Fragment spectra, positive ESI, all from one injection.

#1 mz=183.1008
(183.0997,18.4) <C10H15O3+ (precursor)>; (165.0909,19.1) <C10H13O2+ loss of H2O>; (159.9690,9.7); (153.0546,5.3) <C8H9O3+ loss of C2H6>; (141.9585,8.8); (137.0960,5.6) <C9H13O+ loss of CH2O2>; (131.9743,19.6); (125.0598,10.6) <C7H9O2+ loss of C3H6O>; (124.0839,10.2); (123.0806,100.0); (123.0443,11.0) <C7H7O2+ loss of C3H8O>; (119.0858,4.6) <C9H11+ loss of CH2O2 + H2O>; (113.9639,44.2); (111.0808,5.1) <C7H11O+ loss of C3H4O2>; (109.0651,6.5) <C7H9O+ loss of C3H6O2>; (107.0859,4.7) <C8H11+ loss of C2H4O3>; (99.0444,6.1) <C5H7O2+ loss of C5H8O>; (97.0652,8.1) <C6H9O+ loss of C4H6O2>; (95.0860,9.8) <C7H11+ loss of C3H4O3>; (95.0495,11.4) <C6H7O+ loss of C4H8O2>; (93.0704,7.6) <C7H9+ loss of C3H6O3>; (81.0704,4.7) <C6H9+ loss of C4H6O3>
ID: Likely formula C10H14O3 ([M+H]+, ion C10H15O3+). Retention time: 1.3 min.

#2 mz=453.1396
(292.0922,2.9); (291.0858,17.3) <C15H15O6+ loss of C6H10O5>; (273.0783,2.2); (207.0671,3.1); (169.0509,2.0); (165.0551,16.6) <C9H9O3+>; (153.0564,2.1); (151.0402,2.8); (147.0456,10.7); (145.0507,3.0); (140.0439,9.3); (139.0389,100.0) <C7H7O3+>; (136.0763,2.6); (123.0443,47.9) <C7H7O2+>; (97.0295,2.9); (85.0290,13.6) <C4H5O2+>
ID: [M+H]+ of C21H24O11; a weak lead is Catechin 7-O-glucopyranoside, OCC1OC(Oc2cc(O)c3c(c2)OC(c2ccc(O)c(O)c2)C(O)C3)C(O)C(O)C1O or something close to it. Likely class: Flavonoids. Retention time: 1.3 min.
Ranked candidates for C21H24O11 [M+H]+: Catechin 7-O-glucopyranoside, OCC1OC(Oc2cc(O)c3c(c2)OC(c2ccc(O)c(O)c2)C(O)C3)C(O)C(O)C1O 50%; Catechin-5-O-glucoside, OCC1OC(Oc2cc(O)cc3c2CC(O)C(c2ccc(O)c(O)c2)O3)C(O)C(O)C1O 17%; Catechin 4'-O-glucopyranoside, OCC1OC(Oc2ccc(C3Oc4cc(O)cc(O)c4CC3O)cc2O)C(O)C(O)C1O 7%; Catechin 3'-glucoside, OCC1OC(Oc2cc(C3Oc4cc(O)cc(O)c4CC3O)ccc2O)C(O)C(O)C1O 5%; other 21%

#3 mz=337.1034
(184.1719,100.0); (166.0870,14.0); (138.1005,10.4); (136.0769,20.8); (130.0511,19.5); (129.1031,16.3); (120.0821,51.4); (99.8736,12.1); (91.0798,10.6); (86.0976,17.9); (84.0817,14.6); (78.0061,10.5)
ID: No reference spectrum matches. No formula scored well. Fragments with one fitting formula: 166.0870 C9H12NO2+, 129.1031 C6H13N2O+, 84.0817 C5H10N+. Retention time: 1.3 min.

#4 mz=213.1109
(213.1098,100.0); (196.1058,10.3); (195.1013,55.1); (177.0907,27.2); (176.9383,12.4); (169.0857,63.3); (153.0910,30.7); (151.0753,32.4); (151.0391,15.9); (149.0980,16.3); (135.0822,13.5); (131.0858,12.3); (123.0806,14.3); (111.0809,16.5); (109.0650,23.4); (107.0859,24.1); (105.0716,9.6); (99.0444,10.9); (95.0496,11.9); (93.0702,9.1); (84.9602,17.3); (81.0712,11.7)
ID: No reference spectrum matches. No formula scored well. Losses from the precursor: H2O to 195.1013, 2 H2O to 177.0907, C2H4O2 to 153.0910. Fragments with one fitting formula: 111.0809 C7H11O+, 109.0650 C7H9O+, 107.0859 C8H11+, 99.0444 C5H7O2+, 95.0496 C6H7O+, 93.0702 C7H9+. Retention time: 1.3 min.

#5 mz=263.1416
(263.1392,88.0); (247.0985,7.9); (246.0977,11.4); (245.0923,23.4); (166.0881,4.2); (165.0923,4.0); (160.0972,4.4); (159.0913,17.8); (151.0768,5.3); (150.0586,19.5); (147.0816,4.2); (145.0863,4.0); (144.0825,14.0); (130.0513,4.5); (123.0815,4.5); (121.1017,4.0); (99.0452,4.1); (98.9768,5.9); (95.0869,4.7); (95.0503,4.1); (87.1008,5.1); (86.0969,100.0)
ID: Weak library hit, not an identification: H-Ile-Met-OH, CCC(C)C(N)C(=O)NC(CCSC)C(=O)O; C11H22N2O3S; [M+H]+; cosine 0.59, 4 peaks. Ranked ion formulas (unconfirmed): C11H23N2O3S+ (score 0.11, explains 45%). Fragments with one fitting formula: 86.0969 C5H12N+. Possible markers: 86.0969 (leucine or isoleucine immonium). Retention time: 1.4 min.

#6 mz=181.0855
(181.0854,34.2) <C10H13O3+ (precursor)>; (165.0909,17.6); (163.0751,16.3) <C10H11O2+ loss of H2O>; (159.9691,18.9); (141.9584,12.8); (139.0753,8.5) <C8H11O2+ loss of C2H2O>; (137.0960,6.3) <C9H13O+ loss of CO2>; (136.0756,7.3); (135.0804,23.5) <C9H11O+ loss of CH2O2>; (131.9743,27.2); (125.0598,7.0) <C7H9O2+ loss of C3H4O>; (123.0806,100.0); (123.0442,23.0) <C7H7O2+ loss of C3H6O>; (121.0649,13.3) <C8H9O+ loss of C2H4O2>; (113.9639,58.9); (107.0858,9.2) <C8H11+ loss of C2H2O3>; (99.0444,16.5) <C5H7O2+ loss of C5H6O>; (97.0652,7.0) <C6H9O+ loss of C4H4O2>; (95.0859,8.3) <C7H11+ loss of C3H2O3>; (95.0496,24.7) <C6H7O+ loss of C4H6O2>; (93.0703,19.6) <C7H9+ loss of C3H4O3>; (83.0497,6.3) <C5H7O+ loss of C5H6O2>
ID: Best ion formula, uncertain: C10H13O3+. Retention time: 1.4 min.

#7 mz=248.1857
(248.1885,7.7) <C12H26NO4+ (precursor)>; (195.1049,17.4); (185.1172,33.0) <C10H17O3+ loss of C2H9NO>; (168.1122,12.9); (167.1066,100.0) <C10H15O2+ loss of C2H11NO2>; (153.0927,11.5); (149.0965,27.1) <C10H13O+ loss of C2H13NO3>; (139.1126,11.8) <C9H15O+ loss of C3H11NO3>; (125.0977,7.2); (124.0884,16.8); (123.0820,5.1); (121.1016,21.7) <C9H13+ loss of C3H13NO4>; (111.0820,15.9); (109.0651,21.8) <C7H9O+ loss of C5H17NO3>; (107.0869,17.8); (99.0456,34.2); (97.0662,5.9); (95.0506,6.4); (86.0978,15.0); (85.0662,53.1); (84.9606,10.9); (81.0708,8.1) <C6H9+ loss of C6H17NO4>
ID: Likely formula C12H22O4 ([M+NH4]+, ion C12H26NO4+). Retention time: 1.4 min.

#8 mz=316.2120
(316.2112,100.0) <C16H30NO5+ (precursor)>; (300.1965,4.5); (227.1783,4.1); (217.1266,10.7); (216.1229,84.1) <C10H18NO4+ loss of C6H12O>; (203.1415,3.2); (200.1026,8.0); (199.1805,12.3); (176.0917,20.8) <C7H14NO4+ loss of C9H16O>; (159.0782,7.4); (159.0670,17.8); (150.0630,5.9); (149.0596,8.5) <C9H9O2+ loss of C7H21NO3>; (129.1040,5.4); (123.1184,5.5); (116.0720,5.1); (115.0403,3.1); (102.0926,4.2); (99.0445,6.0) <C5H7O2+>; (86.0969,35.7) <C5H12N+>; (85.0662,5.0); (84.0821,5.8)
ID: Likely formula C16H29NO5 ([M+H]+, ion C16H30NO5+). Retention time: 1.4 min.
Ranked candidates for C16H29NO5 [M+H]+: COC(=O)CCC(=O)OCCN1C(C)(C)CC(O)CC1(C)C 8%; C=C(CC(=O)OC)OOCCN1C(C)(C)CC(O)CC1(C)C 3%; other 89%

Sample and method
Organism or sample type: Homo sapiens
Mass spectrometer: Q Exactive
Preparation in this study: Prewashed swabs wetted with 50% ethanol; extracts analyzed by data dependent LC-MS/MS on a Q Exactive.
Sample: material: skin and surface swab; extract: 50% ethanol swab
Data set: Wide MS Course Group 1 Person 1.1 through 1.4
